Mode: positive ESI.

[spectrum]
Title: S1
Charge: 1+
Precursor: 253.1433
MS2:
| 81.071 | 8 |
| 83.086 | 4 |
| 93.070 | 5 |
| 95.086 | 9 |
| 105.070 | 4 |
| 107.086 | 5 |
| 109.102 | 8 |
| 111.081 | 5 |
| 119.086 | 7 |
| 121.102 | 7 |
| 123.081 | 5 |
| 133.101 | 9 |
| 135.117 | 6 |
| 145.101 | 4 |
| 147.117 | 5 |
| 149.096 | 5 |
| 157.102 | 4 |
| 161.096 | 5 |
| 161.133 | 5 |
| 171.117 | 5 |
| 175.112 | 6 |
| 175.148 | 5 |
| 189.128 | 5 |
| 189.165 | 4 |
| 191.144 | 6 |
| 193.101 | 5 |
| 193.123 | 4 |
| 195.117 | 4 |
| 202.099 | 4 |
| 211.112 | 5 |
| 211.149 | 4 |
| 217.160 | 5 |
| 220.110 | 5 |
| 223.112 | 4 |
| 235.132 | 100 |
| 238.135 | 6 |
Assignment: Ion C14H21O4+, likely [M+H]+ of C14H20O4; structure open. It comes off at 10.3 min.

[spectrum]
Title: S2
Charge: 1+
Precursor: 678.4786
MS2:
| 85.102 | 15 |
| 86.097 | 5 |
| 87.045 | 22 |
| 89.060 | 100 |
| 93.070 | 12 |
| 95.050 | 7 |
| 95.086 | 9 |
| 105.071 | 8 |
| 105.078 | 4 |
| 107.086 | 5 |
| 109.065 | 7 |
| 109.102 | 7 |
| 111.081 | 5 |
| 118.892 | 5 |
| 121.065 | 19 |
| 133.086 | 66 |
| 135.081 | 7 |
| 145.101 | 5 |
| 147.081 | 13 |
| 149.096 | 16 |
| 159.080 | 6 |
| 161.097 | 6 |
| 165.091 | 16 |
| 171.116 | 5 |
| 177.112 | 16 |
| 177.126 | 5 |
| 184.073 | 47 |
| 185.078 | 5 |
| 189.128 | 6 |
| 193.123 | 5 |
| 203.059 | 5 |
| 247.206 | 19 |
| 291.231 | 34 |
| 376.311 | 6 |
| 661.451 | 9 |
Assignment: Low-mass fragments fit 149.096 C10H13O+, 135.081 C9H11O+, 133.086 C6H13O3+, 121.065 C8H9O+, 109.102 C8H13+, 109.065 C7H9O+, 105.071 C8H9+, 95.086 C7H11+, 95.050 C6H7O+, 93.070 C7H9+, 89.060 C4H9O2+, 87.045 C4H7O2+, 86.097 C5H12N+, 85.102 C6H13+. Often a marker: 133.086 (polyethylene glycol unit), 89.060 (polyethylene glycol unit); isomers are possible. It comes off at 10.6 min.

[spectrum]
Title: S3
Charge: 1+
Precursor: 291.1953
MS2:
| 81.070 | 3 |
| 83.086 | 4 |
| 85.102 | 25 | (C6H13+)
| 89.060 | 100 |
| 93.070 | 3 |
| 95.086 | 8 | (C7H11+)
| 105.070 | 3 |
| 107.071 | 7 | (C4H11O3+)
| 107.086 | 5 | (C8H11+)
| 109.065 | 3 |
| 109.102 | 5 | (C8H13+)
| 119.086 | 5 | (C9H11+)
| 121.101 | 5 | (C9H13+)
| 131.086 | 4 | (C10H11+)
| 133.086 | 21 |
| 133.101 | 4 |
| 135.081 | 4 | (C9H11O+)
| 145.102 | 4 |
| 147.117 | 5 | (C11H15+)
| 149.096 | 16 | (C10H13O+)
| 151.097 | 32 |
| 157.101 | 4 |
| 159.117 | 4 |
| 161.096 | 4 |
| 171.117 | 6 | (C13H15+)
| 175.112 | 7 | (C12H15O+)
| 189.128 | 6 | (C13H17O+)
| 207.138 | 6 | (C13H19O2+ (C5H8O lost))
| 215.143 | 5 | (C15H19O+ (C3H8O2 lost))
| 231.174 | 6 | (C16H23O+ (C2H4O2 lost))
| 233.153 | 11 | (C15H21O2+ (C3H6O lost))
| 249.185 | 12 | (C16H25O2+ (C2H2O lost))
| 255.138 | 3 |
| 255.174 | 8 | (C18H23O+ (2 H2O lost))
| 273.185 | 16 | (C18H25O2+ (H2O lost))
| 291.196 | 24 | (precursor)
Assignment: Ion C18H27O3+, likely [M+H]+ of C18H26O3; structure open. It comes off at 10.4 min.

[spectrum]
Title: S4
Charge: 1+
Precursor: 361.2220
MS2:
| 81.071 | 12 | (C6H9+)
| 91.055 | 8 | (C7H7+)
| 93.070 | 6 | (C7H9+)
| 95.050 | 7 | (C6H7O+)
| 95.086 | 10 | (C7H11+)
| 104.968 | 26 |
| 105.034 | 6 | (C7H5O+)
| 105.070 | 8 | (C8H9+)
| 107.086 | 12 | (C8H11+)
| 109.065 | 8 | (C7H9O+)
| 109.102 | 9 | (C8H13+)
| 119.086 | 9 | (C9H11+)
| 121.065 | 6 | (C8H9O+)
| 121.102 | 7 | (C9H13+)
| 122.978 | 15 |
| 129.018 | 100 | (C5H5O4+)
| 131.085 | 7 | (C10H11+)
| 133.101 | 11 | (C10H13+)
| 135.117 | 5 | (C10H15+)
| 137.096 | 6 | (C9H13O+)
| 145.102 | 7 |
| 147.117 | 6 | (C11H15+)
| 157.014 | 6 | (C6H5O5+)
| 159.117 | 7 | (C12H15+)
| 161.097 | 5 | (C11H13O+)
| 163.112 | 6 | (C11H15O+)
| 171.117 | 7 | (C13H15+)
| 173.132 | 6 | (C13H17+)
| 185.081 | 36 | (C9H13O4+)
| 187.113 | 6 | (C13H15O+)
| 213.129 | 5 | (C15H17O+)
| 221.133 | 5 |
| 233.152 | 12 |
| 283.170 | 6 |
| 325.216 | 8 |
| 343.228 | 7 |
Assignment: [M+H]+ of C18H32O7; a weak lead is Tributyl citrate, CCCCOC(=O)CC(O)(CC(=O)OCCCC)C(=O)OCCCC or something close to it. It comes off at 10.5 min.

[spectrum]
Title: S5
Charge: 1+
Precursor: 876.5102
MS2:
| 81.071 | 28 | (C6H9+)
| 85.065 | 45 | (C5H9O+)
| 93.070 | 34 | (C7H9+)
| 95.050 | 24 | (C6H7O+)
| 95.086 | 30 | (C7H11+)
| 105.070 | 28 | (C8H9+)
| 107.086 | 33 | (C8H11+)
| 109.065 | 30 | (C7H9O+)
| 111.081 | 32 | (C7H11O+)
| 119.086 | 35 | (C9H11+)
| 121.065 | 43 | (C8H9O+)
| 121.101 | 26 | (C9H13+)
| 131.086 | 24 | (C10H11+)
| 133.101 | 33 | (C10H13+)
| 135.080 | 23 | (C9H11O+)
| 139.076 | 45 | (C8H11O2+)
| 145.101 | 22 |
| 149.096 | 63 | (C10H13O+)
| 151.076 | 24 | (C9H11O2+)
| 157.101 | 24 | (C12H13+)
| 159.116 | 26 | (C12H15+)
| 161.096 | 61 | (C11H13O+)
| 165.091 | 25 | (C10H13O2+)
| 167.106 | 29 | (C10H15O2+)
| 169.123 | 22 | (C10H17O2+)
| 173.096 | 25 |
| 177.091 | 82 | (C11H13O2+)
| 179.107 | 34 | (C11H15O2+)
| 184.073 | 23 | (C9H12O4+•)
| 191.107 | 21 | (C12H15O2+)
| 195.102 | 100 | (C11H15O3+)
| 209.116 | 26 |
| 213.112 | 88 | (C11H17O4+)
| 257.154 | 27 | (C17H21O2+)
| 805.452 | 32 | (C47H65O11+ (H9NO3 lost))
| 823.458 | 25 |
Assignment: [M+NH4]+ of C47H70O14; a weak lead is CC1=CC(C)CC2(C)CCC(O2)C23CCC(C)(CC(O2)C2OC(C)(CC2=O)C2OC4(CCCC(O4)C(C)C(=O)OC4CC(C5(O)OCCC(C)C5O)OC4C=C1)CCC2O)O3 or something close to it. It comes off at 10.6 min.

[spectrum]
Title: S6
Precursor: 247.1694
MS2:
| 85.102 | 3 | (C6H13+)
| 89.060 | 6 |
| 91.055 | 3 |
| 93.070 | 3 |
| 95.086 | 4 | (C7H11+)
| 105.070 | 5 | (C8H9+)
| 107.071 | 4 |
| 107.086 | 4 | (C8H11+)
| 109.102 | 2 |
| 117.070 | 4 | (C9H9+)
| 119.086 | 8 | (C9H11+)
| 121.102 | 5 | (C9H13+)
| 124.087 | 83 |
| 131.086 | 10 | (C10H11+)
| 133.101 | 5 | (C10H13+)
| 135.081 | 3 |
| 135.117 | 3 |
| 145.101 | 38 |
| 147.117 | 4 | (C11H15+)
| 148.087 | 2 |
| 159.080 | 3 |
| 159.117 | 30 | (C12H15+ (C4H8O2 lost))
| 161.133 | 3 |
| 163.112 | 7 | (C11H15O+ (C5H8O lost))
| 173.096 | 4 |
| 173.132 | 6 | (C13H17+ (C3H6O2 lost))
| 177.091 | 5 | (C11H13O2+ (C5H10 lost))
| 187.112 | 4 | (C13H15O+ (C3H8O lost))
| 187.148 | 7 | (C14H19+ (C2H4O2 lost))
| 191.107 | 18 | (C12H15O2+ (C4H8 lost))
| 201.164 | 28 | (C15H21+ (CH2O2 lost))
| 205.122 | 9 | (C13H17O2+ (C3H6 lost))
| 205.158 | 3 |
| 219.175 | 6 | (C15H23O+ (CO lost))
| 229.159 | 8 | (C16H21O+ (H2O lost))
| 247.169 | 100 | (precursor)
Assignment: The ion is C16H23O2+. It comes off at 10.3 min.

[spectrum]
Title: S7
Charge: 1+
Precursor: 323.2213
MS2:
| 81.071 | 51 | (C6H9+)
| 85.065 | 17 | (C5H9O+)
| 89.060 | 22 |
| 93.070 | 29 | (C7H9+)
| 95.086 | 46 | (C7H11+)
| 105.070 | 22 | (C8H9+)
| 107.086 | 38 | (C8H11+)
| 109.065 | 34 | (C7H9O+)
| 109.102 | 32 | (C8H13+)
| 117.055 | 20 | (C5H9O3+)
| 119.086 | 42 | (C9H11+)
| 121.102 | 43 | (C9H13+)
| 123.117 | 44 | (C9H15+)
| 125.096 | 18 | (C8H13O+)
| 133.101 | 38 | (C10H13+)
| 135.117 | 19 | (C10H15+)
| 137.096 | 16 | (C9H13O+)
| 139.112 | 75 | (C9H15O+)
| 145.102 | 23 |
| 147.117 | 24 | (C11H15+)
| 149.024 | 100 | (C8H5O3+)
| 151.076 | 16 | (C9H11O2+)
| 157.102 | 18 | (C12H13+)
| 159.116 | 24 | (C12H15+)
| 161.096 | 26 | (C11H13O+)
| 161.133 | 69 | (C12H17+)
| 173.133 | 26 | (C13H17+)
| 175.111 | 20 | (C12H15O+)
| 179.143 | 28 | (C12H19O+)
| 187.148 | 24 | (C14H19+)
| 203.107 | 18 |
| 207.137 | 19 |
| 267.159 | 59 |
| 269.190 | 27 | (C19H25O+ (3 H2O lost))
| 287.201 | 37 | (C19H27O2+ (2 H2O lost))
| 305.215 | 34 |
Assignment: Ion C19H31O4+, likely [M+H]+ of C19H30O4; structure open. It comes off at 10.6 min.

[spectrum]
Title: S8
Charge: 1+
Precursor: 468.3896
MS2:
| 81.071 | 11 | (C6H9+)
| 83.086 | 6 | (C6H11+)
| 85.102 | 11 | (C6H13+)
| 89.060 | 100 |
| 91.054 | 5 | (C7H7+)
| 93.071 | 5 | (C7H9+)
| 95.050 | 6 | (C6H7O+)
| 95.086 | 10 | (C7H11+)
| 105.071 | 6 | (C8H9+)
| 107.086 | 9 | (C8H11+)
| 109.065 | 7 | (C7H9O+)
| 109.102 | 11 | (C8H13+)
| 111.081 | 9 | (C7H11O+)
| 119.086 | 6 | (C9H11+)
| 121.102 | 6 | (C9H13+)
| 123.081 | 6 | (C8H11O+)
| 123.117 | 7 | (C9H15+)
| 131.086 | 6 | (C10H11+)
| 133.065 | 8 | (C9H9O+)
| 133.086 | 70 |
| 133.102 | 11 | (C10H13+)
| 145.101 | 7 |
| 159.117 | 7 | (C12H15+)
| 171.117 | 8 | (C13H15+)
| 177.112 | 29 |
| 183.117 | 6 | (C14H15+)
| 184.074 | 9 |
| 195.120 | 8 |
| 213.128 | 6 |
| 239.148 | 6 |
| 283.175 | 75 | (C12H27O7+)
| 314.276 | 7 |
| 380.389 | 20 |
| 433.275 | 9 |
| 451.286 | 7 |
| 451.463 | 6 |
Assignment: Ion C24H54NO7+, likely [M+NH4]+ of C24H50O7; structure open. It comes off at 10.6 min.
Structure candidates for C24H50O7 [M+NH4]+, most likely first: Hexaethylene glycol monododecyl ether, CCCCCCCCCCCCOCCOCCOCCOCCOCCOCCO, p=0.38; CCCCCCCCCCC(C)OCCOCCOCCOCCOCCOCCO (in silico), p=0.05; not listed, p=0.57

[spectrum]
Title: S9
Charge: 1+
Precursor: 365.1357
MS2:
| 79.055 | 1 |
| 81.070 | 2 |
| 93.070 | 1 |
| 95.086 | 2 |
| 105.070 | 2 |
| 106.997 | 1 |
| 107.086 | 2 |
| 109.065 | 1 |
| 109.102 | 2 |
| 119.086 | 1 |
| 121.101 | 2 |
| 123.081 | 1 |
| 131.085 | 1 |
| 133.102 | 2 |
| 135.081 | 1 |
| 135.117 | 1 |
| 143.107 | 71 | (C8H15O2+)
| 144.110 | 57 |
| 145.101 | 2 |
| 147.117 | 1 |
| 149.096 | 1 |
| 157.101 | 1 |
| 159.081 | 1 |
| 159.117 | 2 |
| 161.096 | 1 |
| 171.117 | 2 |
| 173.096 | 1 |
| 173.132 | 1 |
| 175.112 | 1 |
| 187.111 | 1 |
| 199.112 | 1 |
| 243.099 | 6 | (C13H16NaO3+)
| 263.143 | 1 |
| 324.191 | 1 |
| 347.199 | 1 |
| 365.136 | 100 | (precursor)
Assignment: Ion C20H22NaO5+, likely [M+Na]+ of C20H22O5; structure open. It comes off at 10.4 min.

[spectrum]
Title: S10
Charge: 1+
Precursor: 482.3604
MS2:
| 86.097 | 10 | (C5H12N+)
| 104.107 | 100 | (C5H14NO+)
| 125.000 | 7 | (C2H6O4P+)
| 184.073 | 12 | (C5H15NO4P+)
| 327.290 | 1 |
| 482.361 | 18 | (precursor)
Assignment: Probably LPC O-16:0, C24H52NO6P, as [M+H]+. It comes off at 10.4 min.

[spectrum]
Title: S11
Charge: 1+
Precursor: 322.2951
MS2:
| 83.086 | 1 |
| 85.102 | 19 | (C6H13+)
| 89.060 | 100 |
| 97.102 | 2 |
| 99.117 | 2 |
| 107.071 | 5 | (C4H11O3+)
| 133.086 | 30 |
| 151.096 | 67 | (C6H15O4+)
| 243.232 | 2 |
| 305.268 | 21 |
Assignment: [M+NH4]+ of C17H36O4; a weak lead is 2-[2-(2-undecoxyethoxy)ethoxy]ethanol, CCCCCCCCCCCOCCOCCOCCO or something close to it. Likely class: Organooxygen compounds. It comes off at 10.6 min.
Structure candidates for C17H36O4 [M+NH4]+, most likely first: 2-[2-(2-undecoxyethoxy)ethoxy]ethanol, CCCCCCCCCCCOCCOCCOCCO, p=0.69; 2-[2-[2-(9-methyldecoxy)ethoxy]ethoxy]ethanol, CC(C)CCCCCCCCOCCOCCOCCO, p=0.07; not listed, p=0.24

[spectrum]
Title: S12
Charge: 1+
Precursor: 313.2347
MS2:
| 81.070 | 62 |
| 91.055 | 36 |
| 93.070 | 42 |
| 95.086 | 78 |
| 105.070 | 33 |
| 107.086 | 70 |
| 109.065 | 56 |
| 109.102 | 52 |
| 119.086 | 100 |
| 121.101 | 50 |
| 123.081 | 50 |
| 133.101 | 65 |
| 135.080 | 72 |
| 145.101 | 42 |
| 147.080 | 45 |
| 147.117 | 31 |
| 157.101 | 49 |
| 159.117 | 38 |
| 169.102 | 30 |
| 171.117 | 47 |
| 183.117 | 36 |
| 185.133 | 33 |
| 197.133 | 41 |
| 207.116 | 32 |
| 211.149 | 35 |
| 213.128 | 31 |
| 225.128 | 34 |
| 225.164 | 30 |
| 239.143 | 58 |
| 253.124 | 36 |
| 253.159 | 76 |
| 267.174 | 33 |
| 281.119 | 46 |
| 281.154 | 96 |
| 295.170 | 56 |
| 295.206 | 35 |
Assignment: The ion is C16H34NaO4+. This ion alone may not settle the call. It comes off at 10.4 min.

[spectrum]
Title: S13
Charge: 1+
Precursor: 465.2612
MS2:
| 79.055 | 7 | (C6H7+)
| 81.070 | 18 | (C6H9+)
| 83.086 | 20 | (C6H11+)
| 93.070 | 11 | (C7H9+)
| 95.049 | 7 | (C6H7O+)
| 95.086 | 16 | (C7H11+)
| 97.065 | 7 | (C6H9O+)
| 97.101 | 17 | (C7H13+)
| 98.985 | 28 | (H4O4P+)
| 107.086 | 12 | (C8H11+)
| 109.065 | 9 | (C7H9O+)
| 109.102 | 11 | (C8H13+)
| 119.086 | 10 | (C9H11+)
| 121.101 | 15 | (C9H13+)
| 123.081 | 7 | (C8H11O+)
| 123.117 | 6 | (C9H15+)
| 125.096 | 6 | (C8H13O+)
| 131.086 | 6 | (C10H11+)
| 133.101 | 13 | (C10H13+)
| 135.081 | 6 | (C9H11O+)
| 135.116 | 12 | (C10H15+)
| 137.096 | 7 | (C9H13O+)
| 143.085 | 6 | (C11H11+)
| 145.101 | 7 |
| 149.097 | 11 | (C10H13O+)
| 155.010 | 55 | (C3H8O5P+)
| 157.101 | 6 | (C12H13+)
| 159.117 | 6 | (C12H15+)
| 171.117 | 7 | (C13H15+)
| 173.096 | 7 |
| 183.117 | 6 | (C14H15+)
| 237.222 | 10 | (C16H29O+)
| 244.996 | 10 |
| 311.258 | 100 |
| 447.250 | 24 |
| 465.258 | 32 | (precursor)
Assignment: Ion formula probably C22H42O8P+. It comes off at 10.6 min.

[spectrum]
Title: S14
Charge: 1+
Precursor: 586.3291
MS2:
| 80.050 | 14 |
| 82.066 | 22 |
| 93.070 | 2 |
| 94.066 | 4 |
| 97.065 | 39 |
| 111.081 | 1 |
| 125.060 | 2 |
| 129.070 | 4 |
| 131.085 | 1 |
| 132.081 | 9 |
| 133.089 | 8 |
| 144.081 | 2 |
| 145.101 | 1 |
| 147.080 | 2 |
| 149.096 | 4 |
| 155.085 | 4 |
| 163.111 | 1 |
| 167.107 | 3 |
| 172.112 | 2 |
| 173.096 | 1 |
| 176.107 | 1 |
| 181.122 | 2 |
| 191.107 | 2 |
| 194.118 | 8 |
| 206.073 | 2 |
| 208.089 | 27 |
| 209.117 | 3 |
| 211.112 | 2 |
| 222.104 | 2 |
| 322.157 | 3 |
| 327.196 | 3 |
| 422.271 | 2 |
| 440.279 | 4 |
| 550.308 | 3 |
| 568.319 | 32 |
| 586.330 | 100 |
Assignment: Losses from the precursor: H2O to 568.319. Low-mass fragments fit 149.096 C10H13O+, 132.081 C9H10N+, 129.070 C10H9+, 97.065 C6H9O+, 94.066 C6H8N+, 82.066 C5H8N+, 80.050 C5H6N+. It comes off at 10.6 min.

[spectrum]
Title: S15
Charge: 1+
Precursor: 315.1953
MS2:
| 81.070 | 5 | (C6H9+)
| 93.070 | 6 | (C7H9+)
| 95.086 | 8 | (C7H11+)
| 105.070 | 7 | (C8H9+)
| 107.086 | 10 | (C8H11+)
| 109.102 | 6 | (C8H13+)
| 119.086 | 8 | (C9H11+)
| 121.101 | 7 | (C9H13+)
| 133.101 | 7 | (C10H13+)
| 135.080 | 5 | (C9H11O+)
| 145.101 | 6 |
| 151.076 | 5 | (C9H11O2+)
| 157.101 | 7 | (C12H13+)
| 159.117 | 7 | (C12H15+)
| 161.096 | 5 | (C11H13O+)
| 171.117 | 7 | (C13H15+)
| 173.097 | 4 |
| 173.133 | 5 | (C13H17+)
| 185.096 | 10 | (C13H13O+)
| 185.133 | 6 | (C14H17+)
| 187.112 | 6 | (C13H15O+)
| 191.143 | 5 | (C13H19O+)
| 199.112 | 6 | (C14H15O+)
| 201.128 | 5 | (C14H17O+)
| 203.070 | 18 | (C12H11O3+)
| 213.127 | 6 | (C15H17O+)
| 213.164 | 4 | (C16H21+)
| 227.179 | 4 | (C17H23+ (C3H4O3 lost))
| 241.159 | 5 | (C17H21O+ (C3H6O2 lost))
| 255.175 | 6 | (C18H23O+ (C2H4O2 lost))
| 259.133 | 27 | (C16H19O3+ (C4H8 lost))
| 269.190 | 8 | (C19H25O+ (CH2O2 lost))
| 283.169 | 5 | (C19H23O2+ (CH4O lost))
| 297.186 | 9 | (C20H25O2+ (H2O lost))
| 297.334 | 31 |
| 315.196 | 100 | (precursor)
Assignment: The ion is C20H27O3+. It comes off at 10.5 min.

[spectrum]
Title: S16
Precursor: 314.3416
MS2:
| 79.055 | 1 |
| 81.071 | 4 | (C6H9+)
| 83.086 | 6 | (C6H11+)
| 85.102 | 2 |
| 91.055 | 29 |
| 92.058 | 16 |
| 93.070 | 2 |
| 95.050 | 2 |
| 95.086 | 6 | (C7H11+)
| 97.065 | 2 |
| 97.102 | 6 | (C7H13+)
| 105.070 | 1 |
| 107.086 | 2 |
| 109.102 | 3 |
| 111.117 | 2 |
| 119.086 | 1 |
| 121.101 | 6 |
| 123.117 | 1 |
| 133.101 | 1 |
| 135.117 | 4 |
| 147.117 | 1 |
| 149.023 | 12 |
| 149.132 | 1 |
| 150.027 | 8 |
| 161.133 | 2 |
| 221.189 | 1 |
| 243.211 | 2 |
| 261.221 | 6 |
| 279.232 | 25 |
| 296.331 | 100 | (C20H42N+ (H2O lost))
| 297.242 | 7 |
| 297.315 | 2 |
| 314.341 | 29 | (precursor)
Assignment: Probably SPB 20:0;O, C20H43NO, as [M+H]+. It comes off at 10.5 min.

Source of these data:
Source given for the study: environmental samples
Acquired on: Q Exactive
Preparation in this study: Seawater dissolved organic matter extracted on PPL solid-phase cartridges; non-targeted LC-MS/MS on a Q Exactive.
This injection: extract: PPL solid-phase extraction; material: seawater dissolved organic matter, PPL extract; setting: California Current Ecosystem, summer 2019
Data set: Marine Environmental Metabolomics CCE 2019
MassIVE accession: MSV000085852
